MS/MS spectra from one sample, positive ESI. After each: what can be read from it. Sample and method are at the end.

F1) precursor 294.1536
93.976 19
95.085 19
101.060 19
105.018 37
115.039 193 C5H7O3+
129.018 152 C5H5O4+
133.049 59 C5H9O4+
157.049 999 C7H9O4+
158.053 26
261.721 22
ID: Likely Triethyl citrate, CCOC(=O)CC(O)(CC(=O)OCC)C(=O)OCC (C12H20O7, [M+NH4]+). Class: Carboxylic acids and derivatives. Estimated probability 0.87. Retention 627 s.
Possible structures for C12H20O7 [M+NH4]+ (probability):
Triethyl citrate, CCOC(=O)CC(O)(CC(=O)OCC)C(=O)OCC, p=0.87
none of these, p=0.13

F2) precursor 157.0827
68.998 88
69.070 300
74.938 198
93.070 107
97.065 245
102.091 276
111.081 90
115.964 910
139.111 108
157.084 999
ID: Tentative composition C6H14NaO3+. This ion alone may not settle the call. Some main peaks are unassigned, so the spectrum may be mixed. Retention 635 s.

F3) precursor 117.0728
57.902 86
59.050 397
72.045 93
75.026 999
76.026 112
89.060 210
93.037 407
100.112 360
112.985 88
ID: Losses from the precursor: C3H6 to 75.026. No formula scored well. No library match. Retention 629 s.

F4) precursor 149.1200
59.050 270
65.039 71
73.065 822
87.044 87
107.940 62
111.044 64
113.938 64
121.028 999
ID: No formula scored well. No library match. Retention 639 s.

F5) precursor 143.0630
55.055 75 C4H7+ loss of C2H4N2S
69.045 464 C3H5N2+ loss of C3H6S
75.026 230 C3H7S+ loss of C3H4N2
79.018 41
97.029 56
97.101 85
113.934 50
125.023 260
125.096 65
143.063 999 C6H11N2S+ (precursor)
ID: Likely formula C6H10N2S ([M+H]+, ion C6H11N2S+). This scan alone may not settle the call. Estimated probability 0.82. Retention 639 s.
Possible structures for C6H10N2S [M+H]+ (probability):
3-imidazol-1-ylpropane-1-thiol, SCCCn1ccnc1, p=0.34
none of these, p=0.66

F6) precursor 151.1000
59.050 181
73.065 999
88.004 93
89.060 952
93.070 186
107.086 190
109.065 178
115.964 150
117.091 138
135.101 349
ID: Fragments with one fitting formula: 107.086 C8H11+, 93.070 C7H9+. No formula scored well. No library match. Retention 632 s.

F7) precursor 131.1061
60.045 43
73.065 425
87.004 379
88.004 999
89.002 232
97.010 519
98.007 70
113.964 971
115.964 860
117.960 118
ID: Likely formula C7H14O2 ([M+H]+, ion C7H15O2+). Some main peaks are unassigned, so the spectrum may be mixed. Retention 616 s.

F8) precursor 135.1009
59.050 33
73.065 999 C4H9O+ (piece *CCOCC)
74.069 25
89.060 220 C4H9O2+ loss of C2H6O
117.091 29
ID: Likely 2-(2-Ethoxyethoxy)ethanol, CCOCCOCCO (C6H14O3, [M+H]+). Class: Organooxygen compounds. Estimated probability 0.80. Retention 637 s.
Possible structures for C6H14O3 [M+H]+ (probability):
2-(2-Ethoxyethoxy)ethanol, CCOCCOCCO, p=0.80
none of these, p=0.20

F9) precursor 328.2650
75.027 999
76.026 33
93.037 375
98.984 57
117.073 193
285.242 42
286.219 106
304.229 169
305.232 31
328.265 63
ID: Losses from the precursor: C3H6 to 286.219. Ranked ion formulas (unconfirmed): C19H38NOS+ 0.15. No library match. Retention 621 s.

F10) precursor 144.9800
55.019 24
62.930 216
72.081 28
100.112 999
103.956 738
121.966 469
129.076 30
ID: Likely inorganic or metal-containing ion. Estimated probability 0.80. Retention 639 s.

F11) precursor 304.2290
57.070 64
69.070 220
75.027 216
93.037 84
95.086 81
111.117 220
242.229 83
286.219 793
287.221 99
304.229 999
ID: Losses from the precursor: H2O to 286.219. Ranked ion formulas (unconfirmed): C16H34NO2S+ 0.50. If right, neutral C16H33NO2S, [M+H]+. Under C16H34NO2S+: fragments: 286.219 C16H32NOS+, 111.117 C8H15+, 95.086 C7H11+, 93.037 C3H9OS+, 75.027 C3H7S+, 69.070 C5H9+, 57.070 C4H9+. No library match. Retention 628 s.

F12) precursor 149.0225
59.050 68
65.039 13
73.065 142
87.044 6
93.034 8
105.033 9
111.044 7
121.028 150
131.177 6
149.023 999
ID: Ion formula C8H5O3+; adduct and structure open. Retention 633 s.

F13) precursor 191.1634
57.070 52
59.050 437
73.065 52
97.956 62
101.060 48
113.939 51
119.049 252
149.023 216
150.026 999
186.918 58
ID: Tentative composition C10H23O3+. Some main peaks are unassigned, so the spectrum may be mixed. Retention 626 s.

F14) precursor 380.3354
57.070 234 C4H9+
71.086 97 C5H11+
85.102 72 C6H13+
89.060 999
90.063 43
133.086 324
148.810 48
195.122 197 C8H19O5+
230.186 41
256.133 41
ID: Likely 3,6,9,12-Tetraoxatetracosan-1-ol, CCCCCCCCCCCCOCCOCCOCCOCCO or a close isomer (C20H42O5, [M+NH4]+). Class: Organooxygen compounds. Estimated probability 0.80. Retention 620 s.
Possible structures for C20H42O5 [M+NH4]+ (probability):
3,6,9,12-Tetraoxatetracosan-1-ol, CCCCCCCCCCCCOCCOCCOCCOCCO, p=0.80
2-[2-[2-[2-(5-methylundecoxy)ethoxy]ethoxy]ethoxy]ethanol, CCCCCCC(C)CCCCOCCOCCOCCOCCO, p=0.05
none of these, p=0.15

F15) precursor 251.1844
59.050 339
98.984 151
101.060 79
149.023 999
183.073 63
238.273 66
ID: Fragments with one fitting formula: 59.050 C3H7O+. No formula scored well. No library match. Retention 626 s.

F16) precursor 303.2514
57.071 219 C4H9+
69.070 176 C5H9+
71.086 207 C5H11+
75.026 246
81.070 213 C6H9+
95.086 346 C7H11+
109.101 163 C8H13+
111.117 126 C8H15+
285.241 139 C17H33O3+ loss of H2O
286.218 999
ID: Ion formula C17H35O4+; adduct and structure open. Class: Glycerolipids. Estimated probability 1.00. Retention 621 s.

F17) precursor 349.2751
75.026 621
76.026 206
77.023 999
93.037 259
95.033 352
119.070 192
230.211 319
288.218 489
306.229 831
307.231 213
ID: Fragments with one fitting formula: 119.070 C5H11O3+, 77.023 C2H5O3+. No formula scored well. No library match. Retention 617 s.

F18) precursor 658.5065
57.070 68 C4H9+
71.086 205 C5H11+
75.027 64
85.101 48 C6H13+
87.045 72 C4H7O2+
89.060 999 C4H9O2+
104.986 50
133.086 458 C6H13O3+
177.111 113 C8H17O4+
395.443 52
ID: Tentatively C13-Alcohol-10-ethoxylate, CCCCCCCCCCCCCOCCOCCOCCOCCOCCOCCOCCOCCOCCOCCO or a related isomer (C33H68O11, [M+NH4]+). Class: Organooxygen compounds. Estimated probability 0.52. Retention 618 s.
Possible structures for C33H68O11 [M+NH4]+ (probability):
C13-Alcohol-10-ethoxylate, CCCCCCCCCCCCCOCCOCCOCCOCCOCCOCCOCCOCCOCCOCCO, p=0.38
CC(C)CCCCCCCCCCOCCOCCOCCOCCOCCOCCOCCOCCOCCOCCO, p=0.04
none of these, p=0.58

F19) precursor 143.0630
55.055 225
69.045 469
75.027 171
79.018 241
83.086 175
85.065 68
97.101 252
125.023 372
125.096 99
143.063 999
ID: Tentative composition C6H11N2S+. This spectrum alone may not be enough to confirm it. Retention 618 s.

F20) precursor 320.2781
57.070 285 C4H9+
67.055 178 C5H7+
69.070 183 C5H9+
71.086 273 C5H11+
81.070 343 C6H9+
85.101 169 C6H13+
95.086 582 C7H11+
109.101 356 C8H13+
123.117 188 C9H15+
285.241 999 C17H33O3+ loss of H2O + NH3
ID: Likely formula C17H34O4 ([M+NH4]+, ion C17H38NO4+). Class: Glycerolipids. Estimated probability 0.99. Retention 620 s.

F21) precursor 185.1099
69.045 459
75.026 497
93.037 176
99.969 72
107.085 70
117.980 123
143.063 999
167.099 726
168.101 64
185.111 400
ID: Losses from the precursor: H2O to 167.099, C3H6 to 143.063. Fragments with one fitting formula: 107.085 C8H11+, 69.045 C3H5N2+. No formula scored well. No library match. Retention 636 s.

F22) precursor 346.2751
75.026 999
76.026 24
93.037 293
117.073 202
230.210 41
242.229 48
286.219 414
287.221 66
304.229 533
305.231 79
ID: Losses from the precursor: C3H6 to 304.229. Ranked ion formulas (unconfirmed): C19H40NO2S+ 0.09. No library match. Retention 634 s.

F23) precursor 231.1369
69.070 136 C5H9+
75.895 50
161.060 72 C10H9O2+ loss of C5H10
167.146 54
167.792 60
175.075 999 C11H11O2+ loss of C4H8
231.138 479 C15H19O2+ (precursor)
ID: Likely formula C15H18O2 ([M+H]+, ion C15H19O2+). Estimated probability 0.80. Retention 641 s.

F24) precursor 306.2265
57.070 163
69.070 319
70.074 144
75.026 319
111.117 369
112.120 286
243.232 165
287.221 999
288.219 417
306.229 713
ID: Fragments with one fitting formula: 111.117 C8H15+, 69.070 C5H9+, 57.070 C4H9+. No formula scored well. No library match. Retention 625 s.

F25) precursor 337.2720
67.055 615 C5H7+
69.070 378 C5H9+
81.070 999 C6H9+
83.086 381 C6H11+
93.070 237 C7H9+
95.086 966 C7H11+
107.085 234 C8H11+
109.101 472 C8H13+
121.101 316 C9H13+
337.272 543 C21H37O3+ (precursor)
ID: Tentative composition C21H37O3+. Estimated probability 0.80. Retention 635 s.

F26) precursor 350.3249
57.070 186 C4H9+
71.086 160 C5H11+
75.026 66
77.023 229 C2H5O3+
85.101 55 C6H13+
89.060 999
95.033 56 C2H7O4+
133.086 166
151.096 587 C6H15O4+
307.233 51
ID: Tentatively 2-[2-(2-tridecoxyethoxy)ethoxy]ethanol, CCCCCCCCCCCCCOCCOCCOCCO or a related isomer (C19H40O4, [M+NH4]+). Estimated probability 0.67. Retention 643 s.
Possible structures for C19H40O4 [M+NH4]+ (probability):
2-[2-(2-tridecoxyethoxy)ethoxy]ethanol, CCCCCCCCCCCCCOCCOCCOCCO, p=0.67
2-[2-[2-(11-methyldodecoxy)ethoxy]ethoxy]ethanol, CC(C)CCCCCCCCCCOCCOCCOCCO, p=0.04
none of these, p=0.29

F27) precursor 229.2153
72.922 547
83.086 526 C6H11+
95.086 764 C7H11+
109.101 999 C8H13+
164.983 945
ID: Likely formula C14H28O2 ([M+H]+, ion C14H29O2+). Estimated probability 0.85. Retention 622 s.
Possible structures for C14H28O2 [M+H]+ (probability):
8,8-diethoxy-2,6-dimethyloct-2-ene, CCOC(CC(C)CCC=C(C)C)OCC, p=0.14
2-(2,2-diethoxyethyl)-4-ethyl-1,1-dimethylcyclobutane, CCOC(CC1CC(CC)C1(C)C)OCC, p=0.09
10-(3-ethyloxiran-2-yl)decan-1-ol, CCC1OC1CCCCCCCCCCO, p=0.05
none of these, p=0.72

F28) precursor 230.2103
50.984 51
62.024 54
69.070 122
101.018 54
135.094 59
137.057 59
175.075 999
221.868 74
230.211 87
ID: Tentative composition C13H28NO2+. Some main peaks are unassigned, so the spectrum may be mixed. Retention 644 s.

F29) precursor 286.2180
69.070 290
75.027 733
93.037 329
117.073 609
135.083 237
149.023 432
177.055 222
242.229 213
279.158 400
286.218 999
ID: Losses from the precursor: CO2 to 242.229. Fragments with one fitting formula: 69.070 C5H9+. No formula scored well. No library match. Retention 641 s.

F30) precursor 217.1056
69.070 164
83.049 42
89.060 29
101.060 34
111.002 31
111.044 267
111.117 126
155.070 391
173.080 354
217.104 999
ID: Ranked ion formulas (unconfirmed): C10H17O5+ 0.80. If right, neutral C10H16O5, [M+H]+. Under C10H17O5+: main product ions: 173.080 C8H13O4+, 155.070 C8H11O3+, 111.117 C8H15+, 111.044 C6H7O2+, 101.060 C5H9O2+, 89.060 C4H9O2+, 83.049 C5H7O+, 69.070 C5H9+. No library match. Retention 635 s.

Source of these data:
Organisms in the study include: Bacteria, Fungi
Acquired on: Q Exactive Plus
Sample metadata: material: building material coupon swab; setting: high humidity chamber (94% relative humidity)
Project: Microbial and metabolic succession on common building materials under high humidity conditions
